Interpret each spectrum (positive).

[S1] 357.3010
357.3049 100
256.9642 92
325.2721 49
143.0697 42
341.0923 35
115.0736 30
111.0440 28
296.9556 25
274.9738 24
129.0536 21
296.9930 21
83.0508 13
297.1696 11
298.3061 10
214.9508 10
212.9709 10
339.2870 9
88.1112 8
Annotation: Losses from the precursor: CH4O to 325.2721. By mass alone: 111.0440 C6H7O2+, 88.1112 C5H14N+. No formula scored well. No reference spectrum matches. Retention 252 s.

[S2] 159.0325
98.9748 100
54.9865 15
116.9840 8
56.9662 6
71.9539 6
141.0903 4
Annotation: Reads as inorganic or metal-containing ion. Retention 236 s.

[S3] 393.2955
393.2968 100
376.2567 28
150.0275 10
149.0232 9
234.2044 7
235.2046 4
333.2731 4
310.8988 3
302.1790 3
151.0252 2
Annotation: Tentative composition C22H42NaO4+. A better scan would help confirm this. Retention 183 s.

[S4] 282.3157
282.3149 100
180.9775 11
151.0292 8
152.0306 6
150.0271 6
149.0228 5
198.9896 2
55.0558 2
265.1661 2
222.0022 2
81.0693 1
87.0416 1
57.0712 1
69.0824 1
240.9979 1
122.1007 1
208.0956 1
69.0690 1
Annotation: By mass alone: 81.0693 C6H9+, 69.0690 C5H9+. No formula scored well. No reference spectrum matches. Retention 234 s.

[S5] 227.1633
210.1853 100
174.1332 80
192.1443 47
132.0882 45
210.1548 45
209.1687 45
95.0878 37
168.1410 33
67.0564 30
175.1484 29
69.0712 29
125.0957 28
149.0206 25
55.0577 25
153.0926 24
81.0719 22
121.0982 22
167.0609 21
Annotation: Tentative composition C13H23O3+. A better scan would help confirm this. Much of the strong signal is not assigned to this ion. Retention 201 s.

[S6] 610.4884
610.4882 100 C32H68NO9+ (precursor)
311.2937 77 C20H39O2+
593.4614 25 C32H65O9+ (NH3 lost)
270.3139 8 C18H40N+
550.8815 4
355.0700 3
Annotation: Tentatively CCCCCCCCCCCCCCCCCC(=O)OCCOCCOCCOCCOCCOCCOCCO or a related isomer (C32H64O9, [M+NH4]+). Retention 225 s.
Chance of each structure for C32H64O9 [M+NH4]+: CCCCCCCCCCCCCCCCCC(=O)OCCOCCOCCOCCOCCOCCOCCO, p=0.54 | none of these, p=0.46

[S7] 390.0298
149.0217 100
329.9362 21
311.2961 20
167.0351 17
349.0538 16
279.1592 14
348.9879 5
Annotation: Tentative formulas, best first: C13H12NO13+ (49% of fragment height). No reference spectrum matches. Retention 244 s.

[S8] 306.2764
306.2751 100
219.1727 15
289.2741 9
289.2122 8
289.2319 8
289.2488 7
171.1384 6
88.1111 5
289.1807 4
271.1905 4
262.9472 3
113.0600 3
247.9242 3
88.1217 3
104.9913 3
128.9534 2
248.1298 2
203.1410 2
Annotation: Losses from the precursor: NH3 to 289.2488. By mass alone: 88.1111 C5H14N+. No formula scored well. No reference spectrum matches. Retention 224 s.

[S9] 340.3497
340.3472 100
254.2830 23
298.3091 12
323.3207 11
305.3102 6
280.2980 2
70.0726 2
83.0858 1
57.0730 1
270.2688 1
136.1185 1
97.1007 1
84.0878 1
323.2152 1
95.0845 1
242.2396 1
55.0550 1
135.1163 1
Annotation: Losses from the precursor: NH3 to 323.3207, H2O + NH3 to 305.3102. By mass alone: 97.1007 C7H13+, 95.0845 C7H11+, 83.0858 C6H11+, 55.0550 C4H7+. No formula scored well. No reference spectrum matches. Retention 272 s.

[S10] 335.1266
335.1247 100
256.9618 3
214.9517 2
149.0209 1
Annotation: The ion is C19H20NaO4+. This ion alone may not settle the call. Retention 264 s.

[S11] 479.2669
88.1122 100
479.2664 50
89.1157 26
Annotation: Tentative composition C28H41NaO3P+. This ion alone may not settle the call. Retention 228 s.

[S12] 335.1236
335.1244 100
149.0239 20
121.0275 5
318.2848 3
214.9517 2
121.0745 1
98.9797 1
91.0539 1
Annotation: Tentative composition C19H20NaO4+. This ion alone may not settle the call. Retention 199 s.

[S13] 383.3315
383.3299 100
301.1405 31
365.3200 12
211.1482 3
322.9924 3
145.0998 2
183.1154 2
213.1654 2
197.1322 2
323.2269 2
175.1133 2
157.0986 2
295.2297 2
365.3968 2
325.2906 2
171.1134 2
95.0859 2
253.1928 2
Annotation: Likely formula C27H42O ([M+H]+, ion C27H43O+). Retention 243 s.

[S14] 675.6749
284.3306 100 C19H42N+
285.3341 85
Annotation: Tentative composition C44H87N2O2+. A better scan would help confirm this. Retention 275 s.

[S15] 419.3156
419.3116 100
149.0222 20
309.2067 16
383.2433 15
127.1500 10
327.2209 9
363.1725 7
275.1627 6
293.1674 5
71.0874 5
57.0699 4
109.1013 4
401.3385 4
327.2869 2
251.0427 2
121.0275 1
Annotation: Likely formula C26H42O4 ([M+H]+, ion C26H43O4+). Retention 191 s.

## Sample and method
Sample origin: Homo sapiens
Genotype: non-target control
Material: cells
Time: 24 h
Medium: delipidated serum DMEM
Strain: Huh7 Lok cell line
Treatment: oleic acid
Method: QTOF positive mode
Dose: 200 uM
Data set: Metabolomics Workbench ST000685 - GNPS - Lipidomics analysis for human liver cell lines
Tags: Metabolomics Workbench, ST000685, MS analysis
